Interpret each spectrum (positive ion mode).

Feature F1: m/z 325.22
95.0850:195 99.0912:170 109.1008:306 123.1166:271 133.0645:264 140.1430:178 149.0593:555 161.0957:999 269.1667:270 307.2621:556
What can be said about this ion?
Low-mass fragments fit 140.1430 C9H18N+, 123.1166 C9H15+, 109.1008 C8H13+, 99.0912 C5H11N2+, 95.0850 C7H11+. Eluted at 13.7 min.

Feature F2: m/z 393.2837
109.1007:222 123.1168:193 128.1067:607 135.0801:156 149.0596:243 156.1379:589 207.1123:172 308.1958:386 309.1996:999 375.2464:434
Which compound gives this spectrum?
Low-mass fragments fit 156.1379 C9H18NO+, 135.0801 C9H11O+, 128.1067 C7H14NO+, 123.1168 C9H15+, 109.1007 C8H13+. Eluted at 15.2 min.

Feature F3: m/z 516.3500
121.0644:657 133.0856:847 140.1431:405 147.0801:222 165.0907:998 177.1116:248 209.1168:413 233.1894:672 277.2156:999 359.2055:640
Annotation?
Low-mass fragments fit 140.1431 C9H18N+, 133.0856 C6H13O3+, 121.0644 C8H9O+. Commonly read as 133.0856 (polyethylene glycol unit), though other structures fit. Eluted at 15.3 min.

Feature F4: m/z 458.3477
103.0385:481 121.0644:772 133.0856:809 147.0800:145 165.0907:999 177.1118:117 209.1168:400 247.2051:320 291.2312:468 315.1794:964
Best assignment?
Low-mass fragments fit 133.0856 C6H13O3+, 121.0644 C8H9O+, 103.0385 C4H7O3+. Commonly read as 133.0856 (polyethylene glycol unit), though other structures fit. Eluted at 16.0 min.

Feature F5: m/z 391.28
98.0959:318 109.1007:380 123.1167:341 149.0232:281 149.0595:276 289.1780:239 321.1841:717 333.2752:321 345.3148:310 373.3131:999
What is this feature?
Low-mass fragments fit 123.1167 C9H15+, 109.1007 C8H13+, 98.0959 C6H12N+. Eluted at 17.4 min.

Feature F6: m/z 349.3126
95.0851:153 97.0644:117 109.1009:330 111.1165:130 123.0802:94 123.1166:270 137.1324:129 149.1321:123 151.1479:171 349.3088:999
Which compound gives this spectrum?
Low-mass fragments fit 149.1321 C11H17+, 137.1324 C10H17+, 123.1166 C9H15+, 123.0802 C8H11O+, 111.1165 C8H15+, 109.1009 C8H13+, 95.0851 C7H11+. Eluted at 17.8 min.

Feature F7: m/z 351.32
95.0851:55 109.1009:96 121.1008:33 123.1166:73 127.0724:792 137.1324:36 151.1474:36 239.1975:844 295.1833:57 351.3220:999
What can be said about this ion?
Low-mass fragments fit 123.1166 C9H15+, 109.1009 C8H13+, 95.0851 C7H11+. Eluted at 19.3 min.

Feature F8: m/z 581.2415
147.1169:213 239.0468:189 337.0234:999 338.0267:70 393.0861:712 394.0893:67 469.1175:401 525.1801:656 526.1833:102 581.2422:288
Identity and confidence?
Low-mass fragments fit 147.1169 C11H15+. Eluted at 20.5 min.

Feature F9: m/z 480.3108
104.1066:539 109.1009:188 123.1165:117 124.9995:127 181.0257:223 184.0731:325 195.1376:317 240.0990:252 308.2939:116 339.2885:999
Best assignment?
Low-mass fragments fit 123.1165 C9H15+, 109.1009 C8H13+, 104.1066 C5H14NO+. Commonly read as 104.1066 (choline), though other structures fit. Eluted at 20.7 min.

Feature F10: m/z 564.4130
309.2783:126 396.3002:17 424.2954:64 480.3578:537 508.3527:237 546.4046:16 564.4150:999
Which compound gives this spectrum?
No annotation. Eluted at 24.3 min.

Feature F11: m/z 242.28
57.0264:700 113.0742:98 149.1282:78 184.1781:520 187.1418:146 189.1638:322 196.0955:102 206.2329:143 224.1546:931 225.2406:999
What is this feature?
Not annotated. Eluted at 25.2 min.

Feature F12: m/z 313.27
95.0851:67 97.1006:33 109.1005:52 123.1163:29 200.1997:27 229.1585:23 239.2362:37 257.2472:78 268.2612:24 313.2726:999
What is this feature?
Low-mass fragments fit 109.1005 C8H13+, 97.1006 C7H13+, 95.0851 C7H11+. Eluted at 25.6 min.

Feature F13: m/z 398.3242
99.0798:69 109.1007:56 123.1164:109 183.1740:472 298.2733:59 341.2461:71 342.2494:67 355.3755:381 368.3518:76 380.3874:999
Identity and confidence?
Low-mass fragments fit 123.1164 C9H15+, 109.1007 C8H13+. Eluted at 27.3 min.

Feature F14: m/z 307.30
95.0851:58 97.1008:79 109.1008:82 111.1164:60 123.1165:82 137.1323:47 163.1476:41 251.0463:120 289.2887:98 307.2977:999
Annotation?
Low-mass fragments fit 163.1476 C12H19+, 137.1323 C10H17+, 123.1165 C9H15+, 111.1164 C8H15+, 109.1008 C8H13+, 97.1008 C7H13+, 95.0851 C7H11+. Eluted at 28.8 min.

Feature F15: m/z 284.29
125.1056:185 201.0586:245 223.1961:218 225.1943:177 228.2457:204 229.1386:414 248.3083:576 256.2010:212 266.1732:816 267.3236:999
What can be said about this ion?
Not annotated. Eluted at 32.9 min.

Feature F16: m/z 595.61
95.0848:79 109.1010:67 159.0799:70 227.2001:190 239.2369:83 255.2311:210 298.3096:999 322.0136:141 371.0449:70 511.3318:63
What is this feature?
The ion at 298.3096 would be the monomer if this is a proton-bound dimer. Low-mass fragments fit 109.1010 C8H13+, 95.0848 C7H11+. Eluted at 33.9 min.

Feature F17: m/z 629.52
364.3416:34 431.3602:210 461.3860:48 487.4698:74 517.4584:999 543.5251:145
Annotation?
Unknown. Eluted at 34.6 min.

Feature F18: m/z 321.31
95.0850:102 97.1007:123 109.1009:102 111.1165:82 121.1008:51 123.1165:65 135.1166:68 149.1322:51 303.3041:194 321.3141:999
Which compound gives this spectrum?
Low-mass fragments fit 121.1008 C9H13+, 111.1165 C8H15+, 109.1009 C8H13+, 97.1007 C7H13+, 95.0850 C7H11+. Eluted at 35.2 min.

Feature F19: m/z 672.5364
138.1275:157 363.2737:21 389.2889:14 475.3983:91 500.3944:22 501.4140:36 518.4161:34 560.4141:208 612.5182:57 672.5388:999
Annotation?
Low-mass fragments fit 138.1275 C9H16N+. Eluted at 37.5 min.

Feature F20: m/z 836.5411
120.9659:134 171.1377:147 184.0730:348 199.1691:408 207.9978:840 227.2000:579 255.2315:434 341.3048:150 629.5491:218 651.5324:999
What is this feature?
Low-mass fragments fit 171.1377 C10H19O2+. Eluted at 38.1 min.

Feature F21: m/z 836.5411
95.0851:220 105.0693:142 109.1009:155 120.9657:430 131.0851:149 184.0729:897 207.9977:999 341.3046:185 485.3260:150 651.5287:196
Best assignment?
Low-mass fragments fit 131.0851 C10H11+, 109.1009 C8H13+, 105.0693 C8H9+, 95.0851 C7H11+. Eluted at 41.6 min.

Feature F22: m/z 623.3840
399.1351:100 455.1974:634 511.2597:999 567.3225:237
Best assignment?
No annotation. Eluted at 44.3 min.

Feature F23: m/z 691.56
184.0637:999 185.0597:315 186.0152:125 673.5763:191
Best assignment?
Unknown. Eluted at 48.6 min.

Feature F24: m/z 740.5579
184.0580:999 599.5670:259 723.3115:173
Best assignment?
Not annotated. Eluted at 51.7 min.

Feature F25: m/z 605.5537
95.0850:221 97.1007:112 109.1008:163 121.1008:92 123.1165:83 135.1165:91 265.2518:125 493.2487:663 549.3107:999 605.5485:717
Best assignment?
Low-mass fragments fit 135.1165 C10H15+, 123.1165 C9H15+, 121.1008 C9H13+, 109.1008 C8H13+, 97.1007 C7H13+, 95.0850 C7H11+. Eluted at 53.0 min.

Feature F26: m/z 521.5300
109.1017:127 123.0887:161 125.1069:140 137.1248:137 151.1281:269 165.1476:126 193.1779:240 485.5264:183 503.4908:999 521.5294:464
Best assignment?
Low-mass fragments fit 125.1069 C7H13N2+. Eluted at 54.1 min.

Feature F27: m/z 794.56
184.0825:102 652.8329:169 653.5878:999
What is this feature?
Tentative composition C45H79NO8P+. The selected precursor is its M+2 isotope peak. Confidence 0.73. Eluted at 56.9 min.

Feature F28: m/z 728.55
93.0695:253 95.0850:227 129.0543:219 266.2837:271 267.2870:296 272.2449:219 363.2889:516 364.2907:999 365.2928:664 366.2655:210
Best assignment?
Low-mass fragments fit 129.0543 C6H9O3+, 95.0850 C7H11+, 93.0695 C7H9+. Eluted at 57.7 min.

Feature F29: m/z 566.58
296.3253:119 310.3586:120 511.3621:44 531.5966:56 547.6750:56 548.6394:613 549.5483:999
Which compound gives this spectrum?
Reads as inorganic or metal-containing ion. Confidence 0.65. Eluted at 58.1 min.

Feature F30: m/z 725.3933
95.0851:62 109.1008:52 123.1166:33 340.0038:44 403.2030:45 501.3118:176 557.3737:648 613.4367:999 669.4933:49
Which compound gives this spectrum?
Low-mass fragments fit 109.1008 C8H13+, 95.0851 C7H11+. Eluted at 64.9 min.

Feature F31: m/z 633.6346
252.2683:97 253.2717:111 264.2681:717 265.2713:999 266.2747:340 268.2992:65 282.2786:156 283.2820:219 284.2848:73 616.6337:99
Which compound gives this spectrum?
Tentative composition C42H82NO2+. The selected precursor is its M+1 isotope peak. Eluted at 66.6 min.

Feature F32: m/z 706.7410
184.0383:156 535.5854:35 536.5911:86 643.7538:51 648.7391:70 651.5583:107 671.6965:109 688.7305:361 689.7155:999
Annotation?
Not annotated. Eluted at 66.6 min.

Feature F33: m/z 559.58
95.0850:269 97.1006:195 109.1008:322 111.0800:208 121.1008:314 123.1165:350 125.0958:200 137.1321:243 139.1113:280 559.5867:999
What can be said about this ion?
Low-mass fragments fit 139.1113 C9H15O+, 137.1321 C10H17+, 125.0958 C8H13O+, 123.1165 C9H15+, 121.1008 C9H13+, 109.1008 C8H13+, 97.1006 C7H13+, 95.0850 C7H11+. Eluted at 67.5 min.

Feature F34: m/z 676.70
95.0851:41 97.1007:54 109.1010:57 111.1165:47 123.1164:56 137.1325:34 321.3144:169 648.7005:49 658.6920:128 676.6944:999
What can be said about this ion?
Low-mass fragments fit 137.1325 C10H17+, 123.1164 C9H15+, 111.1165 C8H15+, 109.1010 C8H13+, 97.1007 C7H13+, 95.0851 C7H11+. Eluted at 68.6 min.

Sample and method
Organism or sample type: Homo sapiens
Mass spectrometer: LTQ Orbitrap Velos
Material: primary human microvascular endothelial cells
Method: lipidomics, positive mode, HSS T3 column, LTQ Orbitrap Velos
Treatment: mock infection
Time: 24 h
Extract: MPLEx chloroform phase (lipids)
Study: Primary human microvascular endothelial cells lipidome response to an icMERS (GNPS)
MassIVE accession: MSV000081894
